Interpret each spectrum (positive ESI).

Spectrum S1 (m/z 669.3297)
TOP (70-100%): 181.025 [C5H10O5P+], 669.330 [C34H55O9P2+ (precursor)]
HIGH (30-70%): 313.119 [C15H22O5P+], 369.182 [C19H30O5P+]
MID (10-30%): 83.049 [C5H7O+], 142.026 [C6H6O4+•], 189.030 [C7H10O4P+], 227.047 [C10H12O4P+], 245.094, 283.109 [C14H20O4P+], 370.186
LOW (0-10%): 147.117 [C11H15+], 241.062 [C11H14O4P+], 314.125, 557.204 [C26H39O9P2+], 613.270 [C30H47O9P2+ loss of C4H8], 650.453, 652.468
Result: Tentative composition C34H55O9P2+. Eluted at 15.4 min.

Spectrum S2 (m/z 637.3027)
TOP (70-100%): 337.024, 637.306 [C33H51O8P2+ (precursor)]
HIGH (30-70%): 393.086 [C15H23O8P2+], 581.243 [C29H43O8P2+ loss of C4H8]
MID (10-30%): 147.116 [C11H15+], 239.046 [C11H12O4P+], 394.090, 469.118 [C21H27O8P2+], 525.181 [C25H35O8P2+], 582.247
LOW (0-10%): 83.049 [C5H7O+], 163.015 [C5H8O4P+], 189.163, 260.993, 295.109, 338.027, 470.122, 526.184
Result: Tentative composition C33H51O8P2+. Eluted at 15.6 min.
Structure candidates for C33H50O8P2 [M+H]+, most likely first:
CC(C)(C)c1ccc(OP2(=O)OCC3(CO2)COP(=O)(Oc2ccc(C(C)(C)C)cc2C(C)(C)C)OC3)c(C(C)(C)C)c1 (47%)
not listed (53%)

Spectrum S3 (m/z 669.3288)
TOP (70-100%): 181.025 [C5H10O5P+], 369.182 [C19H30O5P+], 669.330 [C34H55O9P2+ (precursor)]
MID (10-30%): 83.049 [C5H7O+], 245.093 [C11H18O4P+], 301.156 [C15H26O4P+], 313.119 [C15H22O5P+], 370.186, 557.206 [C26H39O9P2+], 613.269 [C30H47O9P2+ loss of C4H8]
LOW (0-10%): 147.116 [C11H15+], 182.029, 227.046 [C10H12O4P+], 283.109 [C14H20O4P+], 302.160, 314.123, 501.143 [C22H31O9P2+], 614.270
Result: Tentative composition C34H55O9P2+. Eluted at 16.0 min.

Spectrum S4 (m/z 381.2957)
TOP (70-100%): 381.297 [C21H42NaO4+ (precursor)]
MID (10-30%): 109.101 [C8H13+]
LOW (0-10%): 127.110
Result: Likely the lipid MG 18:0 (C21H42O4, [M+Na]+). This ion alone may not settle the call. Eluted at 16.1 min.

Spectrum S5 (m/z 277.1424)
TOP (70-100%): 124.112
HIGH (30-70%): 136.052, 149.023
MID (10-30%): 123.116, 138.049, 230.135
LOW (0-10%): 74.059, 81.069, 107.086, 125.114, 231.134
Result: Small ions: 124.112 C8H14N+, 123.116 C9H15+, 107.086 C8H11+. Eluted at 16.2 min.

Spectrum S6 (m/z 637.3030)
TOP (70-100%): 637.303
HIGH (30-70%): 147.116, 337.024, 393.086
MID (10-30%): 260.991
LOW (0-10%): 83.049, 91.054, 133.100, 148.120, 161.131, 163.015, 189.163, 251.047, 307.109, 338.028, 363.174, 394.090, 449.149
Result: Small ions: 147.116 C11H15+, 91.054 C7H7+. Eluted at 16.7 min.

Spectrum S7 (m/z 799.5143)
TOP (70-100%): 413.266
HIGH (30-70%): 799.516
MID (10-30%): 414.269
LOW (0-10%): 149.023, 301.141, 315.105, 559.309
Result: C41H76NaO13+; most likely C41H76O13 as [M+Na]+. No structure assigned. This ion alone may not settle the call. Eluted at 17.7 min.

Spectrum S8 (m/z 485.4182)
TOP (70-100%): 241.216 [C15H29O2+]
HIGH (30-70%): 191.179 [C14H23+], 209.190 [C14H25O+], 293.038, 303.033
MID (10-30%): 69.069 [C5H9+], 83.085 [C6H11+], 95.085 [C7H11+], 97.101 [C7H13+], 107.086 [C8H11+], 109.101 [C8H13+], 111.116 [C8H15+], 121.101 [C9H13+], 135.117 [C10H15+], 149.132 [C11H17+], 210.193, 227.200 [C14H27O2+], 242.220
Result: C29H57O5+; most likely C29H56O5 as [M+H]+. No structure assigned. Eluted at 17.9 min.
Structure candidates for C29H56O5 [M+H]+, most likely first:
CCCCCCCCCCCC(O)CC(=O)OC(CCCCCCCCCCC)CC(=O)OC (in silico) (11%)
not listed (89%)

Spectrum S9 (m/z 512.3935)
TOP (70-100%): 123.116 [C9H15+]
HIGH (30-70%): 81.070 [C6H9+]
MID (10-30%): 138.128 [C9H16N+], 241.216 [C15H29O2+], 512.394 [C29H54NO6+ (precursor)]
LOW (0-10%): 95.085 [C7H11+], 116.071, 124.120, 135.118, 191.180 [C14H23+], 198.148 [C11H20NO2+], 209.190 [C14H25O+], 237.220 [C16H29O+]
Result: Tentative composition C29H54NO6+. Eluted at 18.9 min.

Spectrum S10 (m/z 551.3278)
TOP (70-100%): 327.078 [C18H16O4P+], 383.141 [C22H24O4P+], 551.327 [C34H48O4P+ (precursor)]
HIGH (30-70%): 439.203 [C26H32O4P+], 495.265 [C30H40O4P+ loss of C4H8]
MID (10-30%): 251.046 [C12H12O4P+], 328.082, 384.144, 440.206, 496.269
LOW (0-10%): 147.116 [C11H15+], 307.108, 385.146, 497.271
Result: Tentatively bis(2,4-ditert-butylphenyl) phenyl phosphate, CC(C)(C)c1ccc(OP(=O)(Oc2ccccc2)Oc2ccc(C(C)(C)C)cc2C(C)(C)C)c(C(C)(C)C)c1 (C34H47O4P, [M+H]+). Class: Organic phosphoric acids and derivatives. Eluted at 19.1 min.
Structure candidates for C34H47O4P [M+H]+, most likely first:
bis(2,4-ditert-butylphenyl) phenyl phosphate, CC(C)(C)c1ccc(OP(=O)(Oc2ccccc2)Oc2ccc(C(C)(C)C)cc2C(C)(C)C)c(C(C)(C)C)c1 (69%)
not listed (31%)

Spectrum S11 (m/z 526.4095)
TOP (70-100%): 123.117 [C9H15+]
HIGH (30-70%): 81.070 [C6H9+], 138.127 [C9H16N+]
MID (10-30%): 115.039 [C5H7O3+], 255.160 [C17H21NO+•], 270.170 [C14H24NO4+], 526.410 [C30H56NO6+ (precursor)]
LOW (0-10%): 79.054 [C6H7+], 95.086 [C7H11+], 124.120, 133.049 [C5H9O4+], 139.132, 312.289 [C19H38NO2+]
Result: Tentative composition C30H56NO6+. Eluted at 19.2 min.

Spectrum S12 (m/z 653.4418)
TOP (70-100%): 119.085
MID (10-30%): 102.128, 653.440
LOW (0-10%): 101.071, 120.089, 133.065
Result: Small ions: 119.085 C9H11+, 102.128 C6H16N+, 101.071 C4H9N2O+. Eluted at 19.2 min.

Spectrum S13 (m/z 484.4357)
TOP (70-100%): 142.123 [C8H16NO+]
HIGH (30-70%): 484.436 [C29H58NO4+ (precursor)]
MID (10-30%): 174.149 [C9H20NO2+], 311.295 [C20H39O2+]
LOW (0-10%): 78.055, 81.070 [C6H9+], 95.086, 100.076 [C5H10NO+], 118.087 [C5H12NO2+], 123.118, 124.112, 143.126, 312.299
Result: Tentative composition C29H58NO4+. Eluted at 19.4 min.

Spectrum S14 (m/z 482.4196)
TOP (70-100%): 123.117 [C9H15+], 267.268 [C18H35O+], 342.300 [C20H40NO3+]
HIGH (30-70%): 81.070 [C6H9+], 482.420 [C29H56NO4+ (precursor)]
MID (10-30%): 72.081 [C4H10N+], 74.060 [C3H8NO+], 85.102 [C6H13+], 95.086 [C7H11+], 98.060 [C5H8NO+], 100.076 [C5H10NO+], 268.272, 285.279 [C18H37O2+], 343.303
LOW (0-10%): 71.085 [C5H11+], 97.101 [C7H13+], 109.102 [C8H13+], 124.121
Result: Tentative composition C29H56NO4+. Eluted at 19.8 min.

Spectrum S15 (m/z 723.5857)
TOP (70-100%): 112.076 [C6H10NO+], 175.108 [C7H15N2O3+]
HIGH (30-70%): 411.321 [C23H43N2O4+], 723.585 [C42H79N2O7+ (precursor)]
MID (10-30%): 70.065 [C4H8N+], 129.103 [C6H13N2O+]
LOW (0-10%): 113.078, 115.087 [C5H11N2O+], 157.096, 176.110, 412.325, 429.332 [C23H45N2O5+]
Result: Tentative composition C42H79N2O7+. Eluted at 20.2 min.

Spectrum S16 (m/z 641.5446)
TOP (70-100%): 115.087 [C5H11N2O+]
HIGH (30-70%): 641.546 [C37H73N2O6+ (precursor)]
MID (10-30%): 70.065 [C4H8N+], 116.070 [C5H10NO2+], 352.285 [C21H38NO3+]
LOW (0-10%): 83.085, 97.076, 113.071, 114.055, 116.089, 133.097 [C5H13N2O2+], 141.066, 159.077 [C6H11N2O3+], 237.221, 333.290 [C21H37N2O+], 351.301 [C21H39N2O2+], 353.289, 369.311 [C21H41N2O3+]
Result: C37H73N2O6+; most likely C37H72N2O6 as [M+H]+. No structure assigned. Class: Carboxylic acids and derivatives. Eluted at 21.3 min.

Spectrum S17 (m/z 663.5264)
TOP (70-100%): 115.086 [C5H11N2O+]
MID (10-30%): 70.065 [C4H8N+], 116.071 [C5H10NO2+], 137.068 [C5H10N2NaO+], 352.285 [C21H38NO3+], 663.526 [C37H72N2NaO6+ (precursor)]
LOW (0-10%): 83.086, 113.070, 121.101, 133.097 [C5H13N2O2+], 159.076 [C6H11N2O3+], 237.220 [C16H29O+], 333.289 [C21H37N2O+], 351.300, 369.310, 391.293 [C21H40N2NaO3+], 661.439
Result: Tentative composition C37H72N2NaO6+. This ion alone may not settle the call. Eluted at 21.4 min.

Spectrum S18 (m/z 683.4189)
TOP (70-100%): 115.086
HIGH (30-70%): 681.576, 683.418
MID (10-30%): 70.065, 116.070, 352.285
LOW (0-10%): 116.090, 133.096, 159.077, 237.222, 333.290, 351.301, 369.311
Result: Small ions: 133.096 C5H13N2O2+, 116.070 C5H10NO2+, 115.086 C5H11N2O+, 70.065 C4H8N+. Possible markers: 70.065 (proline immonium). Eluted at 21.4 min.

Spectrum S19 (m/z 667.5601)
TOP (70-100%): 115.086 [C5H11N2O+]
HIGH (30-70%): 667.560 [C39H75N2O6+ (precursor)]
MID (10-30%): 70.065 [C4H8N+], 116.070 [C5H10NO2+], 352.285 [C21H38NO3+]
LOW (0-10%): 97.076, 113.071, 116.089, 133.097 [C5H13N2O2+], 141.066, 159.076 [C6H11N2O3+], 237.221, 333.289 [C21H37N2O+], 351.300 [C21H39N2O2+], 353.289, 369.312 [C21H41N2O3+]
Result: C39H75N2O6+; most likely C39H74N2O6 as [M+H]+. No structure assigned. Class: Carboxylic acids and derivatives. Eluted at 21.5 min.
Structure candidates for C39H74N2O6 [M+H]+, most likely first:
CCCCCCC=CCCCCCCCC(O)CC(=O)OC(CCCCCCCCCCCCC)CC(=O)NC(CCCN)C(=O)O (in silico) (11%)
not listed (89%)

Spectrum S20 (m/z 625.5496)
TOP (70-100%): 115.086 [C5H11N2O+], 625.549 [C37H73N2O5+ (precursor)]
MID (10-30%): 70.065 [C4H8N+], 116.070 [C5H10NO2+], 352.285 [C21H38NO3+]
LOW (0-10%): 83.085, 97.101, 116.089, 133.097 [C5H13N2O2+], 141.065, 159.076, 237.221, 333.290, 351.301 [C21H39N2O2+], 353.287, 369.310, 607.538, 623.032
Result: Tentatively CCCCCCCCCCCCCCCC(=O)OC(CCCCCCCCCCCCC)CC(=O)NC(CCCN)C(=O)O or a related isomer (C37H72N2O5, [M+H]+). Eluted at 22.6 min.
Structure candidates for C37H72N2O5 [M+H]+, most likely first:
CCCCCCCCCCCCCCCC(=O)OC(CCCCCCCCCCCCC)CC(=O)NC(CCCN)C(=O)O (42%)
CCCCCCCCCCCCCCCC(=O)OC(CCCCCCCC)CCCCCCC(=O)NC(CCCN)C(=O)O (4%)
not listed (54%)

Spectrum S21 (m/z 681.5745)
TOP (70-100%): 115.086 [C5H11N2O+]
HIGH (30-70%): 681.576 [C40H77N2O6+ (precursor)]
MID (10-30%): 70.065 [C4H8N+], 116.070 [C5H10NO2+], 351.301 [C21H39N2O2+], 352.285 [C21H38NO3+]
LOW (0-10%): 97.076, 113.071, 116.089, 133.097 [C5H13N2O2+], 141.065, 159.076 [C6H11N2O3+], 237.221 [C16H29O+], 333.290 [C21H37N2O+], 353.289, 369.311 [C21H41N2O3+]
Result: Tentatively CCCCCCCCCCCCCC(CC(=O)NC(CCCN)C(=O)O)OC(=O)CC(O)CCCCCCCC1CC1CCCCCC or a related isomer (C40H76N2O6, [M+H]+). Class: Carboxylic acids and derivatives. Eluted at 22.7 min.
Structure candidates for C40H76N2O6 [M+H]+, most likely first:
CCCCCCCCCCCCCC(CC(=O)NC(CCCN)C(=O)O)OC(=O)C(O)CCCCCCCCC1CC1CCCCCC (30%)
CCCCCCCCCCCCCC(CC(=O)NC(CCCN)C(=O)O)OC(=O)CC(O)CCCCCCCC1CC1CCCCCC (30%)
not listed (40%)

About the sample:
Organism: Burkholderia cenocepacia
Mass spectrometer: impact II
Preparation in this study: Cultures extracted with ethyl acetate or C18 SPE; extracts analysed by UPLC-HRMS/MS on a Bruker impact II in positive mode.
Run details: medium: M9 minimal medium; strain: K56-2; method: positive mode, impact II; genotype: wild type; extract: ethyl acetate
Dataset: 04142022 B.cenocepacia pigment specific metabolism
